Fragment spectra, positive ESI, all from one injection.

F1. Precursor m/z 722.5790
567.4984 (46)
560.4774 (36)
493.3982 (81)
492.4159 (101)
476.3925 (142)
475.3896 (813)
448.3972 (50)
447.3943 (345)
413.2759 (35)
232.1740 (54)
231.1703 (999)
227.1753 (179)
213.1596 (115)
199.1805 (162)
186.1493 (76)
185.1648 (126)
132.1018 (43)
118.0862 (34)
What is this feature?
Fragment formulas: 475.3896 C29H51N2O3+, 447.3943 C28H51N2O2+, 231.1703 C11H23N2O3+. Tentative composition C40H76N5O6+. Likely class: Carboxylic acids and derivatives. Estimated probability 0.81. Retention time: 528 s.

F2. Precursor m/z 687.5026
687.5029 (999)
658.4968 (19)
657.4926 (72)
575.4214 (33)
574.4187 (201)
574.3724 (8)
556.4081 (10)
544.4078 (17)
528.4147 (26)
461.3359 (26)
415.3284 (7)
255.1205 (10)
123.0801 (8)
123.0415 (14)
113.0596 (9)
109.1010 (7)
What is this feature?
Ion C37H68N4NaO6+, likely [M+Na]+ of C37H68N4O6; structure open. Another ion of the same compound would help confirm this. Estimated probability 0.75. Retention time: 513 s.

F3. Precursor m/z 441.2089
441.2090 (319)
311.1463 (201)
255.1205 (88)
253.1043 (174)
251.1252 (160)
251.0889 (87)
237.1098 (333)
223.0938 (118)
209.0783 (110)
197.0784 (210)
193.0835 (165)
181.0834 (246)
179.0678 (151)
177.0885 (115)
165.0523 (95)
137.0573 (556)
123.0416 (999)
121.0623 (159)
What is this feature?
Fragments: 237.1098 C11H18NaO4+, 197.0784 C8H14NaO4+, 181.0834 C8H14NaO3+, 137.0573 C6H10NaO2+. Ion C20H34NaO9+, likely [M+Na]+ of C20H34O9; structure open. Estimated probability 0.84. Retention time: 642 s.

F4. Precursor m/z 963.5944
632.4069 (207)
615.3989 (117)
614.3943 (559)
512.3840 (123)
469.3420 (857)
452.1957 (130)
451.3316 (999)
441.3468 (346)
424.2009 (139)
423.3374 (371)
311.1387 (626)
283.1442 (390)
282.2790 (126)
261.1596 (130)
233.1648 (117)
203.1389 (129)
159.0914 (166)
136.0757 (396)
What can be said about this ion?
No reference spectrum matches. Formula: undetermined. Small ions: 159.0914 C10H11N2+. Retention time: 514 s.

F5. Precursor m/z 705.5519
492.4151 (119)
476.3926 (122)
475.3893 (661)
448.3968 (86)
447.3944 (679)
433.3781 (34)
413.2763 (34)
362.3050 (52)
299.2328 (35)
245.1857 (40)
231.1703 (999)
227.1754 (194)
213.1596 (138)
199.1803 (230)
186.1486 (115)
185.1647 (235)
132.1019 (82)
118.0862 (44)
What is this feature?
Main product ions: 447.3944 C28H51N2O2+, 231.1703 C11H23N2O3+. Ion C40H73N4O6+, likely [M+H]+ of C40H72N4O6; structure open. Estimated probability 0.86. Retention time: 528 s.

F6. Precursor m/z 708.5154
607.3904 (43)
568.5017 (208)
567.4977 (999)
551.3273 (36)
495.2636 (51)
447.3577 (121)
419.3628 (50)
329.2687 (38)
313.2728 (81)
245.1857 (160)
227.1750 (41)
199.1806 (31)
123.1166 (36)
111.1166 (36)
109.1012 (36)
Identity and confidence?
Tentative composition C37H75NO9P+. This scan alone may not settle the call. Estimated probability 0.68. Retention time: 515 s.

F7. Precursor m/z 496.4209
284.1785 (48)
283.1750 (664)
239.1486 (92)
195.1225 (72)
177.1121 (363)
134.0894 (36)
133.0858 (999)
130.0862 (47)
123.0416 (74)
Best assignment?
Fragment formulas: 283.1750 C12H27O7+, 239.1486 C10H23O6+, 195.1225 C8H19O5+. Tentatively 3,6,9,12,15,18-Hexaoxadotriacontan-1-ol, CCCCCCCCCCCCCCOCCOCCOCCOCCOCCOCCO or a related isomer (C26H54O7, [M+NH4]+). Likely class: Organooxygen compounds. Estimated probability 0.50. Retention time: 495 s.
Candidates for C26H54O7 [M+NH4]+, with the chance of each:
3,6,9,12,15,18-Hexaoxadotriacontan-1-ol, CCCCCCCCCCCCCCOCCOCCOCCOCCOCCOCCO, p=43%
CCCCCCCCCCCCC(C)OCCOCCOCCOCCOCCOCCO (in silico), p=7%
other, p=50%

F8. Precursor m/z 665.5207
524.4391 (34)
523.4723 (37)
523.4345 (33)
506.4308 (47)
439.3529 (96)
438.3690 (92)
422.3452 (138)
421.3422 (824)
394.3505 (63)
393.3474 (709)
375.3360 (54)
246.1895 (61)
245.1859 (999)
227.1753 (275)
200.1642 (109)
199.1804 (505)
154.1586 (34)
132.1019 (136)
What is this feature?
Ion C37H69N4O6+, likely [M+H]+ of C37H68N4O6; structure open. Likely class: Peptidomimetics. Estimated probability 0.81. Retention time: 515 s.

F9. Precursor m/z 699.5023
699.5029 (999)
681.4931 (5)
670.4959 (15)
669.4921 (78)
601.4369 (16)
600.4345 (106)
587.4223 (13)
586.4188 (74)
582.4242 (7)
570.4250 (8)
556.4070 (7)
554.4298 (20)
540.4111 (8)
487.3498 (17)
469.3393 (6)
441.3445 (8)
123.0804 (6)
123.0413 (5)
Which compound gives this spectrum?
Assigned ions: 681.4931 C38H66N4NaO5+, 669.4921 C37H66N4NaO5+, 556.4070 C31H55N3NaO4+. Tentative composition C38H68N4NaO6+. Estimated probability 0.51. Retention time: 512 s.

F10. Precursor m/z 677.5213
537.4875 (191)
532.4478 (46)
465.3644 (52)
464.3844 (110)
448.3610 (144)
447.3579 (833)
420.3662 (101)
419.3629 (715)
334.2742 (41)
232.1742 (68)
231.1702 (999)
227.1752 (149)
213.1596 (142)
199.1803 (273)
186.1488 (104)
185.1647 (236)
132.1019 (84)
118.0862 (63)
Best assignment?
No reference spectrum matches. Tentative formulas, best first: C36H74N2O7P+ 0.20; C38H69N4O6+ 0.10. Small ions: 118.0862 C5H12NO2+. Retention time: 512 s.

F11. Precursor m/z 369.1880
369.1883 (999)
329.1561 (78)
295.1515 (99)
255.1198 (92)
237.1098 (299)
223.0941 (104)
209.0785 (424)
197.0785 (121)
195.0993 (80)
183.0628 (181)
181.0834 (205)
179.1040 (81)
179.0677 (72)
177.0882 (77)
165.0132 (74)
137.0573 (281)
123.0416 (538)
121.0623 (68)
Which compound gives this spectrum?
Main product ions: 237.1098 C11H18NaO4+, 209.0785 C9H14NaO4+. Ion C17H30NaO7+, likely [M+Na]+ of C17H30O7; structure open. Estimated probability 0.82. Retention time: 643 s.

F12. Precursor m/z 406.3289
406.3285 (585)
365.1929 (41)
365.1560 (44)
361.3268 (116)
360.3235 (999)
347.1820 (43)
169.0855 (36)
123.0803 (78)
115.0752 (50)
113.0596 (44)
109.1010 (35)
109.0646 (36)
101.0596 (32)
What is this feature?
Ion C23H45NNaO3+, likely [M+Na]+ of C23H45NO3; structure open. Another ion of the same compound would help confirm this. Estimated probability 0.89. Retention time: 510 s.

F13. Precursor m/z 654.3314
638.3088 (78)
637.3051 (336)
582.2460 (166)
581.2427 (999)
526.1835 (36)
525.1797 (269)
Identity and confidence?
Tentative composition C33H54NO8P2+. The call may need more than this one scan. Estimated probability 0.63. Retention time: 498 s.
Candidates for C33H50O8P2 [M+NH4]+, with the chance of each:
CC(C)(C)c1ccc(OP2(=O)OCC3(CO2)COP(=O)(Oc2ccc(C(C)(C)C)cc2C(C)(C)C)OC3)c(C(C)(C)C)c1, p=30%
other, p=70%

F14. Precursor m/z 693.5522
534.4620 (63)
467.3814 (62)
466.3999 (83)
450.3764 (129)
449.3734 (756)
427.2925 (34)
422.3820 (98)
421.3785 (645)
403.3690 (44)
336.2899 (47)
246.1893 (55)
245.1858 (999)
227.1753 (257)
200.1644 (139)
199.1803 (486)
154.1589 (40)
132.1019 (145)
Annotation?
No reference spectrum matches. Tentative formulas, best first: C39H73N4O6+ 0.09. Retention time: 531 s.

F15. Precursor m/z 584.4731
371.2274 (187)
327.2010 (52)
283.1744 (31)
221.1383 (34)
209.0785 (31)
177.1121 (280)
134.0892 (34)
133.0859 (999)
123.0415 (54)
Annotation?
Assigned ions: 177.1121 C8H17O4+, 133.0859 C6H13O3+. Tentative composition C30H66NO9+. Likely class: Organooxygen compounds. Estimated probability 0.66. Retention time: 494 s.
Candidates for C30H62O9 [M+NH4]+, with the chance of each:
CCCCCCCCCCCCCCOCCOCCOCCOCCOCCOCCOCCOCCO, p=47%
other, p=53%

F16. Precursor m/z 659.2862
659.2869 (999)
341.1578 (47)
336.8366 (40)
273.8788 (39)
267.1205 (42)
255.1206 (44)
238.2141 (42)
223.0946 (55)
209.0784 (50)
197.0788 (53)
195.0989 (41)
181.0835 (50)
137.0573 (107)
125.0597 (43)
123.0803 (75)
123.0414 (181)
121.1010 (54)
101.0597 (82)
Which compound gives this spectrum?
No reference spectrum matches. Formula: undetermined. Small ions: 121.1010 C9H13+. Retention time: 498 s.

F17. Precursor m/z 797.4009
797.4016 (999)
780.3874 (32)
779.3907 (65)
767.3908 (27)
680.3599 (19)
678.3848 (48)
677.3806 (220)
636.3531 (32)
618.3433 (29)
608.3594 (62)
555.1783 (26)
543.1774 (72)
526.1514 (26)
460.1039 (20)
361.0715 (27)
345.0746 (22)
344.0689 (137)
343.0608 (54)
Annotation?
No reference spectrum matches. Formula: undetermined. Precursor loses H2O to 779.3907, CH2O to 767.3908. Retention time: 502 s.

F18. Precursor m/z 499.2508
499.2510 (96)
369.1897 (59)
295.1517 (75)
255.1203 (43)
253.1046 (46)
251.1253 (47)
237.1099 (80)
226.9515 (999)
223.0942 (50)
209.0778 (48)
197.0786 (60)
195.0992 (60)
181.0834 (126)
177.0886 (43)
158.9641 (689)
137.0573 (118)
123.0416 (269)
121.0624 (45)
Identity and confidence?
Assigned ions: 295.1517 C14H24NaO5+, 237.1099 C11H18NaO4+, 181.0834 C8H14NaO3+, 137.0573 C6H10NaO2+. Tentative composition C23H40NaO10+. Some main peaks are unassigned, so the spectrum may be mixed. Retention time: 643 s.

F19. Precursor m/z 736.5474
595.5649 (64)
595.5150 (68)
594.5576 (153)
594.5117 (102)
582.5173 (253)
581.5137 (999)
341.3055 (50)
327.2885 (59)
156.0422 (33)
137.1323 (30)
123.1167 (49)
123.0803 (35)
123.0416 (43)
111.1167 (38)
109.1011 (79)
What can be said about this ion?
Peaks explained: 595.5649 C38H75O4+, 594.5117 C36H68NO5+, 581.5137 C36H69O5+, 341.3055 C21H41O3+, 327.2885 C20H39O3+, 109.1011 C8H13+. Tentatively the lipid PE 34:0;O (C39H78NO9P, [M+H]+). Estimated probability 0.56. Retention time: 493 s.

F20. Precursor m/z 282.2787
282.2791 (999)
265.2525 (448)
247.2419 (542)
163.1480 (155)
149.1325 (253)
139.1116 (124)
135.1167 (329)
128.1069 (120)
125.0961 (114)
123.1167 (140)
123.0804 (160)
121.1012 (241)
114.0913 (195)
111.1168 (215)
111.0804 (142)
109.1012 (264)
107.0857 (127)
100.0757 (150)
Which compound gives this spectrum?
Fragments: 265.2525 C18H33O+, 247.2419 C18H31+, 149.1325 C11H17+, 135.1167 C10H15+, 121.1012 C9H13+, 109.1012 C8H13+. Tentatively the lipid FA 18:1 amide (C18H35NO, [M+H]+). Estimated probability 0.59. Retention time: 498 s.

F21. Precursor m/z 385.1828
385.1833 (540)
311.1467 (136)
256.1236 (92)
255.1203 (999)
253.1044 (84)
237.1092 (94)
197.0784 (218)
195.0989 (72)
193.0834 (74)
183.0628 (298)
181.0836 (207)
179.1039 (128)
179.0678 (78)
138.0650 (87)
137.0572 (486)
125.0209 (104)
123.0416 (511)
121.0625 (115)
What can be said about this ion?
Main product ions: 311.1467 C14H24NaO6+, 255.1203 C11H20NaO5+, 197.0784 C8H14NaO4+, 183.0628 C7H12NaO4+, 181.0836 C8H14NaO3+, 137.0572 C6H10NaO2+. Tentative composition C17H30NaO8+. Estimated probability 0.60. Retention time: 641 s.

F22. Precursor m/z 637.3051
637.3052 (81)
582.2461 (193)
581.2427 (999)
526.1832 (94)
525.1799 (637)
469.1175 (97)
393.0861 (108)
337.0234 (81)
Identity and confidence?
Fragments: 581.2427 C29H43O8P2+, 525.1799 C25H35O8P2+, 393.0861 C15H23O8P2+. Tentative composition C33H51O8P2+. Estimated probability 0.58. Retention time: 496 s.
Candidates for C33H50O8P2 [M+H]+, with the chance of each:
CC(C)(C)c1ccc(OP2(=O)OCC3(CO2)COP(=O)(Oc2ccc(C(C)(C)C)cc2C(C)(C)C)OC3)c(C(C)(C)C)c1, p=47%
other, p=53%

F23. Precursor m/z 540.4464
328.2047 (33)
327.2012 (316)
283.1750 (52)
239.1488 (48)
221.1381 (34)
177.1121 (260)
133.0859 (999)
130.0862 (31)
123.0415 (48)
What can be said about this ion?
Peaks explained: 327.2012 C14H31O8+, 283.1750 C12H27O7+, 239.1488 C10H23O6+. Tentatively CCCCCCCCCCCCCCOCCOCCOCCOCCOCCOCCOCCO or a related isomer (C28H58O8, [M+NH4]+). Likely class: Organooxygen compounds. Estimated probability 0.51. Retention time: 494 s.
Candidates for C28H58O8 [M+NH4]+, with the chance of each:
CCCCCCCCCCCCCCOCCOCCOCCOCCOCCOCCOCCO, p=51%
CCCCCCCCCCCCC(C)OCCOCCOCCOCCOCCOCCOCCO (in silico), p=3%
other, p=46%

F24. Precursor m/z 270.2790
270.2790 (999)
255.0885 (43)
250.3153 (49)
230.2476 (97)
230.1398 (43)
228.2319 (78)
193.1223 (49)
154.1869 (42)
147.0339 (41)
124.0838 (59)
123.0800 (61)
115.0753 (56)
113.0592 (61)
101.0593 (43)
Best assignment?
Peaks explained: 230.2476 C14H32NO+, 228.2319 C14H30NO+. Tentative composition C17H36NO+. Retention time: 508 s.

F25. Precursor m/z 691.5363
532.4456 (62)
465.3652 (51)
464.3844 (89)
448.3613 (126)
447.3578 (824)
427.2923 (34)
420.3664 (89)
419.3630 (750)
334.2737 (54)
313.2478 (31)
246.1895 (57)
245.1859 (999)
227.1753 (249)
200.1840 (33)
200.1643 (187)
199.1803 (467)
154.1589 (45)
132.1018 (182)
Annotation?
Fragment formulas: 447.3578 C27H47N2O3+, 419.3630 C26H47N2O2+, 245.1859 C12H25N2O3+, 199.1803 C11H23N2O+. Tentative composition C39H71N4O6+. Estimated probability 0.54. Retention time: 517 s.

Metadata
Species: Streptomyces sp.
MS platform: Q Exactive
Material: culture extract
Extract: methanol
Method: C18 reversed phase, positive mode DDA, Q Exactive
Medium: ISP-2 agar
Time: 14 days
Study: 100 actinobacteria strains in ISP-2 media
